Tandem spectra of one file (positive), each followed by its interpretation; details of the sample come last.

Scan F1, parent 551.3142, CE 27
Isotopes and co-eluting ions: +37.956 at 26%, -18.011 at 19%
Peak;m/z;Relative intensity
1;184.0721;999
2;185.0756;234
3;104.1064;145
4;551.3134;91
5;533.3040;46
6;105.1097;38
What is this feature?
Likely formula C26H48NO9P ([M+H]+, ion C26H49NO9P+). The selected precursor is its M+1 isotope peak. Retention 0.9 min.

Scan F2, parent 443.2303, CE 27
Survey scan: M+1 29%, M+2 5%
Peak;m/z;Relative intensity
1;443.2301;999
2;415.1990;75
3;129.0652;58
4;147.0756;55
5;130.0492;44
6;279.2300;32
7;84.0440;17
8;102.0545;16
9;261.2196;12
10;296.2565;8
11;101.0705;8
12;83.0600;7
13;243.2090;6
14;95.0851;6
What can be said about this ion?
Losses from the precursor: C2H4 to 415.1990. Low-mass fragments fit 130.0492 C5H8NO3+, 102.0545 C4H8NO2+, 101.0705 C4H9N2O+, 95.0851 C7H11+, 84.0440 C4H6NO+, 83.0600 C4H7N2+. Possible markers: 84.0440 (glutamate or glutamine fragment). Retention 0.9 min.

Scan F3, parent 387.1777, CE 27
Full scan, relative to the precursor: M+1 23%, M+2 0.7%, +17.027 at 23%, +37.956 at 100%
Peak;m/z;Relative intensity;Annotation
1;105.0694;999;C8H9+
2;121.0641;50;C8H9O+
What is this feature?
Tentatively Cc1ccc(C2OC3COC(c4ccc(C)cc4)OC3C(C(O)CO)O2)cc1 (C22H26O6, [M+H]+). Retention 0.9 min.
Ranked candidates for C22H26O6 [M+H]+: Cc1ccc(C2OC3COC(c4ccc(C)cc4)OC3C(C(O)CO)O2)cc1, p=66%; Cc1ccccc1C1OC2COC(c3ccccc3C)OC2C(C(O)CO)O1, p=3%; other, p=31%

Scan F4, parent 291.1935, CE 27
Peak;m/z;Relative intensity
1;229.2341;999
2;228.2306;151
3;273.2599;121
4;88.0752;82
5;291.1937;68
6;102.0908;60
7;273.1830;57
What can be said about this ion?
Tentative composition C18H27O3+. A better scan would help confirm this. The spectrum may be mixed. Retention 0.9 min.

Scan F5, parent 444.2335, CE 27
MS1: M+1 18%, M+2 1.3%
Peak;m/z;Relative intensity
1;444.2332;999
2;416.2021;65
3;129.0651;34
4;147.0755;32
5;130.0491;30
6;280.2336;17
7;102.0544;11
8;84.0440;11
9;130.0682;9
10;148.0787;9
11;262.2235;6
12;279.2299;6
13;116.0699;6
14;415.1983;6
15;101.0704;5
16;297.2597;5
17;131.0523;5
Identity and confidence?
Losses from the precursor: C2H4 to 416.2021. Low-mass fragments fit 130.0491 C5H8NO3+, 116.0699 C5H10NO2+, 102.0544 C4H8NO2+, 101.0704 C4H9N2O+, 84.0440 C4H6NO+. Possible markers: 84.0440 (glutamate or glutamine fragment). Retention 0.9 min.

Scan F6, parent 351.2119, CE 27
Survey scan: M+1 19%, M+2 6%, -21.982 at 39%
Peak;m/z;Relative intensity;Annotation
1;351.2118;999;C18H32NaO5+ (precursor)
2;333.2016;29;C18H30NaO4+
3;204.1732;27;
4;259.2041;15;C18H27O+
5;175.1467;14;C13H19+
6;225.1079;13;C10H18NaO4+
7;133.1003;13;C10H13+
8;241.1932;13;
9;93.0693;12;C7H9+
10;277.2134;12;C16H30NaO2+
11;95.0850;11;C7H11+
12;265.1383;9;C13H22NaO4+
13;147.1159;9;C11H15+
14;99.0796;8;C6H11O+
15;135.1159;8;C10H15+
16;185.1314;8;C14H17+
17;217.1927;8;
18;107.0848;8;C8H11+
19;121.1002;7;C9H13+
20;109.1006;7;C8H13+
21;101.0590;7;C5H9O2+
22;221.1126;7;C11H18NaO3+
23;247.1171;7;
24;149.0950;7;C10H13O+
25;105.0693;6;C8H9+
26;131.0845;6;C10H11+
27;161.1305;6;
28;237.1077;6;C11H18NaO4+
Annotation?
Tentative composition C18H32NaO5+. Another ion of the same compound would help confirm this. Retention 0.9 min.

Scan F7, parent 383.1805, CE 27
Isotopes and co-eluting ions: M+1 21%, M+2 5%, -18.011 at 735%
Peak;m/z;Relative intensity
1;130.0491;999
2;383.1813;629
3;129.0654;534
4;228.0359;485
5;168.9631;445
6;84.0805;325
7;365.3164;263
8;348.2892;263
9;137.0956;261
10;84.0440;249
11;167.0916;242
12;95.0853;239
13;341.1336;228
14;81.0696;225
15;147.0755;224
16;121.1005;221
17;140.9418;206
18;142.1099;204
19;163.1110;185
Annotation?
Losses from the precursor: C3H6 to 341.1336. Low-mass fragments fit 130.0491 C5H8NO3+, 121.1005 C9H13+, 95.0853 C7H11+, 84.0805 C5H10N+, 84.0440 C4H6NO+, 81.0696 C6H9+. Possible markers: 84.0805 (lysine or pipecolate immonium), 84.0440 (glutamate or glutamine fragment). Tentative formulas, best first: C18H27N2O7+ (78% of fragment height). Retention 0.9 min.

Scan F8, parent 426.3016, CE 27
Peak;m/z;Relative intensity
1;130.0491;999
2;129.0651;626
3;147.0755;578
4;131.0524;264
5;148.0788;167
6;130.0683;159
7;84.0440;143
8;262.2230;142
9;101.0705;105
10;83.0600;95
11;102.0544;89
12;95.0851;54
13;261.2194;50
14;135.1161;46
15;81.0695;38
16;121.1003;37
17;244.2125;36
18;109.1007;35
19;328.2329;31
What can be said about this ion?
Tentative composition C23H41N2O5+. The selected precursor is its M+1 isotope peak. The spectrum may be mixed. Retention 0.9 min.

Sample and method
Sample origin: Helicoverpa armigera
MS platform: Thermo Fusion Tribrid Orbitrap
Time: early response (0.5-6 h)
Medium: artificial diet
Treatment: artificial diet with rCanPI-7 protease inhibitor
Method: positive mode
Material: whole larvae
Sample: sample source: Early
Data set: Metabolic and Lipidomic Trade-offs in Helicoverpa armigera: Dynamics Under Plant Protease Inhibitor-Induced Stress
